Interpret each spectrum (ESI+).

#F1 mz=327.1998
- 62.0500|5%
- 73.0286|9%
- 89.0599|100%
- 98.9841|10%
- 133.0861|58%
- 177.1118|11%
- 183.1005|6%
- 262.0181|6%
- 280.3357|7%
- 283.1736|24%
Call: [M+H]+ of C14H30O8; best candidate, uncertain: heptaethylene glycol, OCCOCCOCCOCCOCCOCCOCCO. (p = 0.58). Eluted at 1.0 min.
Peaks: 73.0286 = C3H5O2+; 89.0599 = C4H9O2+; 133.0861 = C6H13O3+ (loss of C8H18O5); 177.1118 = C8H17O4+ (loss of C6H14O4); 283.1736 = C12H27O7+ (loss of C2H4O)
Chance of each structure for C14H30O8 [M+H]+: heptaethylene glycol, OCCOCCOCCOCCOCCOCCOCCO (0.58); none of these (0.42)

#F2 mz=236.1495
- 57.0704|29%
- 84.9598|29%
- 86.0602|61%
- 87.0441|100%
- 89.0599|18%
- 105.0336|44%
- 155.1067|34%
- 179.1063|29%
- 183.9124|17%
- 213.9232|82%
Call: Best ion formula, uncertain: C10H22NO5+. Another ion of the same compound would help confirm this. (p = 0.78). Eluted at 1.1 min.
Peaks: 57.0704 = C4H9+ (loss of C6H13NO5); 86.0602 = C4H8NO+ (loss of C6H14O4); 87.0441 = C4H7O2+ (loss of C6H15NO3); 89.0599 = C4H9O2+ (loss of C6H13NO3); 105.0336 = C7H5O+ (loss of C3H17NO4); 155.1067 = C9H15O2+ (loss of CH7NO3)

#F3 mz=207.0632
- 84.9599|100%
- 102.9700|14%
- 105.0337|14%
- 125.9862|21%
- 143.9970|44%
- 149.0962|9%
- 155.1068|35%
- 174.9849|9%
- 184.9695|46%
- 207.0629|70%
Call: Composition C9H12NaO4+; not identified further. Another ion of the same compound would help confirm this. Much of the strong signal is not assigned to this ion. Eluted at 1.1 min.

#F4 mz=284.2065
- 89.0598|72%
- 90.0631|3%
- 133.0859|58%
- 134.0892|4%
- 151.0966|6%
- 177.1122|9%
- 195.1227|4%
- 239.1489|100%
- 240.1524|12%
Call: [M+NH4]+ of C12H26O6; best candidate, uncertain: 3,6,9,12,15-Pentaoxaheptadecan-1-ol, CCOCCOCCOCCOCCOCCO. (p = 0.55). Eluted at 1.2 min.
Peaks: 89.0598 = C4H9O2+ (loss of C8H21NO4); 133.0859 = C6H13O3+ (loss of C6H17NO3); 151.0966 = C6H15O4+ (loss of C6H15NO2); 239.1489 = C10H23O6+ (loss of C2H7N)
Chance of each structure for C12H26O6 [M+NH4]+: 3,6,9,12,15-Pentaoxaheptadecan-1-ol, CCOCCOCCOCCOCCOCCO (0.55); none of these (0.45)

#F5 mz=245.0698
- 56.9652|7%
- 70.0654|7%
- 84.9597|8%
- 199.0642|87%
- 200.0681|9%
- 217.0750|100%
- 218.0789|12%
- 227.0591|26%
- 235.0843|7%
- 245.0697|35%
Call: Likely metal adduct ion. (p = 0.85). Eluted at 1.0 min.

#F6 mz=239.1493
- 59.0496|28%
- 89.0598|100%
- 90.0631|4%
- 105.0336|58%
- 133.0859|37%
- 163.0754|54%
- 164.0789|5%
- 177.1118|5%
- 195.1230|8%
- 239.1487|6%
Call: [M+H]+ of C10H22O6; a weak lead is pentaethylene glycol, OCCOCCOCCOCCOCCO or something close to it. (p = 0.63). Eluted at 1.0 min.
Peaks: 59.0496 = C3H7O+ (loss of C7H16O5); 89.0598 = C4H9O2+ (loss of C6H14O4); 105.0336 = C7H5O+ (loss of C3H18O5); 133.0859 = C6H13O3+ (loss of C4H10O3); 177.1118 = C8H17O4+ (loss of C2H6O2); 195.1230 = C8H19O5+ (loss of C2H4O); 239.1487 = C10H23O6+ (precursor)
Chance of each structure for C10H22O6 [M+H]+: pentaethylene glycol, OCCOCCOCCOCCOCCO (0.27); none of these (0.73)

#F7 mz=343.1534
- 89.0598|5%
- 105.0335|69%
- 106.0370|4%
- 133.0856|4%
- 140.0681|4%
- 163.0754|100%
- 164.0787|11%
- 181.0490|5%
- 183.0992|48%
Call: [M+H]+ of C20H22O5; best candidate, uncertain: Di(propylene glycol) dibenzoate, CC(COCC(C)OC(=O)c1ccccc1)OC(=O)c1ccccc1. (p = 0.59). Eluted at 1.1 min.
Peaks: 105.0335 = C7H5O+; 163.0754 = C10H11O2+ (loss of C10H12O3); 181.0490 = C9H9O4+ (loss of C11H14O)
Chance of each structure for C20H22O5 [M+H]+: Di(propylene glycol) dibenzoate, CC(COCC(C)OC(=O)c1ccccc1)OC(=O)c1ccccc1 (0.59); 2-(2-benzoyloxypropoxy)propyl benzoate, CC(COC(=O)c1ccccc1)OCC(C)OC(=O)c1ccccc1 (0.11); 3-(3-benzoyloxypropoxy)propyl benzoate, O=C(OCCCOCCCOC(=O)c1ccccc1)c1ccccc1 (0.10); 2-(1-benzoyloxypropan-2-yloxy)propyl benzoate, CC(COC(=O)c1ccccc1)OC(C)COC(=O)c1ccccc1 (0.09); none of these (0.11)

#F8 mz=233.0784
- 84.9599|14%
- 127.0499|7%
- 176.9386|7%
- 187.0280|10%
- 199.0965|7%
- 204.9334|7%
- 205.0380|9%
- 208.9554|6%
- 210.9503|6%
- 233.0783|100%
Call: Best ion formula, uncertain: C11H14NaO4+. A better scan would help confirm this. Eluted at 1.1 min.

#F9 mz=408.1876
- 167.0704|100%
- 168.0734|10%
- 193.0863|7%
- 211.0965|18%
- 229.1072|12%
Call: [M+NH4]+ of C17H26O10; a weak lead is COc1cc(CC(O)CO)cc(OC)c1OC1OC(CO)C(O)C(O)C1O or something close to it. (p = 0.53). Eluted at 1.0 min.
Peaks: 167.0704 = C9H11O3+; 193.0863 = C11H13O3+; 211.0965 = C11H15O4+ (loss of C6H15NO6); 229.1072 = C11H17O5+ (loss of C6H13NO5)
Chance of each structure for C17H26O10 [M+NH4]+: COc1cc(CC(O)CO)cc(OC)c1OC1OC(CO)C(O)C(O)C1O (0.53); Todatriol glucoside, COc1cc(CC(O)COC2OC(CO)C(O)C(O)C2O)cc(O)c1OC (0.10); COc1cc(CC(O)COC2OC(CO)C(O)C(O)C2O)cc(OC)c1O (0.06); none of these (0.31)

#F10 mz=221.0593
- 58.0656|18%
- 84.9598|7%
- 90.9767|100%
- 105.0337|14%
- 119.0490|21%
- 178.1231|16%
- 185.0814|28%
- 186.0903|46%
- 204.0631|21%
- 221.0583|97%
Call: Composition C10H10ClN4+; not identified further. A better scan would help confirm this. Eluted at 1.0 min.

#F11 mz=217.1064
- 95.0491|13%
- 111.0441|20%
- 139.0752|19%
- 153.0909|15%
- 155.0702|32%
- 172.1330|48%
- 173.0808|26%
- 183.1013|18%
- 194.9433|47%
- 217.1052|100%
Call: Losses from the precursor: CH2O2 + H2O to 153.0909. No formula scored well. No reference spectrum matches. Eluted at 1.2 min.

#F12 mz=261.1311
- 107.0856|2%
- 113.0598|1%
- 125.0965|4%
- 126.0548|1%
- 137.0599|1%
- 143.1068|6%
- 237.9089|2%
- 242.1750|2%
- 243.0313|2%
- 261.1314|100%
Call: [M+Na]+ of C10H22O6; best candidate, uncertain: pentaethylene glycol, OCCOCCOCCOCCOCCO. Another ion of the same compound would help confirm this. (p = 0.61). Eluted at 1.0 min.
Peaks: 107.0856 = C8H11+ (loss of C2H11NaO6); 113.0598 = C6H9O2+ (loss of C4H13NaO4); 125.0965 = C8H13O+ (loss of C2H9NaO5); 137.0599 = C8H9O2+ (loss of C2H13NaO4); 143.1068 = C8H15O2+ (loss of C2H7NaO4); 261.1314 = C10H22NaO6+ (precursor)

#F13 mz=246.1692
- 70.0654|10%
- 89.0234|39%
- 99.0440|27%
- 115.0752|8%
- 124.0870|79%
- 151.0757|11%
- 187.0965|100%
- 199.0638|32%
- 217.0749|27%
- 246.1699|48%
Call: C12H24NO4+; most likely C12H24NO4 as [M]+. No structure assigned. (p = 0.71). Eluted at 1.1 min.
Peaks: 70.0654 = C4H8N+ (loss of C8H16O4); 89.0234 = C3H5O3+ (loss of C9H19NO); 99.0440 = C5H7O2+ (loss of C7H17NO2); 115.0752 = C6H11O2+ (loss of C6H13NO2); 151.0757 = C9H11O2+ (loss of C3H13NO2); 187.0965 = C9H15O4+ (loss of C3H9N); 246.1699 = C12H24NO4+ (precursor)
Chance of each structure for C12H24NO4 [M]+: 2-(6-carboxyhexanoyloxy)ethyl-trimethylazanium, C[N+](C)(C)CCOC(=O)CCCCCC(=O)O (in silico) (0.12); none of these (0.88)

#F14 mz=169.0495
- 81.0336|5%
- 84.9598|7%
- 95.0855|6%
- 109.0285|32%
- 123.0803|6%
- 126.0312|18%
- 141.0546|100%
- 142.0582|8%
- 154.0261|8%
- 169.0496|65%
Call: C8H9O4+; most likely C8H8O4 as [M+H]+. No structure assigned. (p = 0.81). Eluted at 1.1 min.
Peaks: 81.0336 = C5H5O+ (loss of C3H4O3); 109.0285 = C6H5O2+ (loss of C2H4O2); 126.0312 = C6H6O3+•; 141.0546 = C7H9O3+ (loss of CO); 169.0496 = C8H9O4+ (precursor)
Chance of each structure for C8H8O4 [M+H]+: 2,6-Dimethoxyquinone, COC1=CC(=O)C=C(OC)C1=O (0.30); 2,5-Dimethoxy-1,4-benzoquinone, COC1=CC(=O)C(OC)=CC1=O (0.17); 4,5-dimethoxycyclohexa-3,5-diene-1,2-dione, COC1=CC(=O)C(=O)C=C1OC (0.09); 3,5-dimethoxycyclohexa-3,5-diene-1,2-dione, COC1=CC(=O)C(=O)C(OC)=C1 (0.05); none of these (0.39)

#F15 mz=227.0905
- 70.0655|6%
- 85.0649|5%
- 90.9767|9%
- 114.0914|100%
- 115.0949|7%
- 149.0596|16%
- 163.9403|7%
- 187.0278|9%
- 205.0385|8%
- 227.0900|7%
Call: Best ion formula, uncertain: C11H15O5+. A better scan would help confirm this. Much of the strong signal is not assigned to this ion. Eluted at 1.1 min.

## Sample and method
Organism: Homo sapiens
MS platform: Q Exactive
Method: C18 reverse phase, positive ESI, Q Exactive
Time: day 7
Extract: ethanol-water (9:1)
Material: oral cavity swab
Keywords: SEED, untargeted metabolomics, fecal
